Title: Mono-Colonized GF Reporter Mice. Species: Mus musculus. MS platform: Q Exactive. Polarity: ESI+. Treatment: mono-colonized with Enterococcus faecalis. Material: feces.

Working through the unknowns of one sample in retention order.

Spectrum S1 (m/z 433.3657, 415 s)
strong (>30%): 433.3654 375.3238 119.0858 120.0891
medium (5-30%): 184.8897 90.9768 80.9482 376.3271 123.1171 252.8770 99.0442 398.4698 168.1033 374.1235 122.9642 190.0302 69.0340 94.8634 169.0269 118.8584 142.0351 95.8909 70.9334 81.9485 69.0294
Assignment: Low-mass fragments fit 123.1171 C9H15+, 119.0858 C9H11+, 99.0442 C5H7O2+, 69.0340 C4H5O+.

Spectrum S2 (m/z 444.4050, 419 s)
strong (>30%): 109.1014 [C8H13+] 95.0856 [C7H11+] 69.0702 [C5H9+] 97.1013 [C7H13+] 123.1170 [C9H15+] 83.0857 [C6H11+] 81.0701 [C6H9+] 101.0599 [C5H9O2+]
medium (5-30%): 57.0704 [C4H9+] 111.1170 [C8H15+] 137.1328 [C10H17+] 151.1484 [C11H19+] 71.0859 [C5H11+] 85.1013 [C6H13+] 125.1327 [C9H17+] 67.0545 [C5H7+] 55.0548 [C4H7+] 90.9767 110.1047 121.1016 123.0809 98.1046 85.0650 [C5H9O+]
weak (<5%): 191.1799 [C14H23+] 193.1956 [C14H25+] 135.1168 [C10H15+] 149.1327 [C11H17+] 112.1204
Assignment: Ion C26H54NO4+, likely [M+NH4]+ of C26H50O4; structure open.

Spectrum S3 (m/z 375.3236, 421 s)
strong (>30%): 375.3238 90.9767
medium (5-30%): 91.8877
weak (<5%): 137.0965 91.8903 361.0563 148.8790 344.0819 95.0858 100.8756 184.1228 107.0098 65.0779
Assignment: Composition C23H44NaO2+; not identified further. Another ion of the same compound would help confirm this.
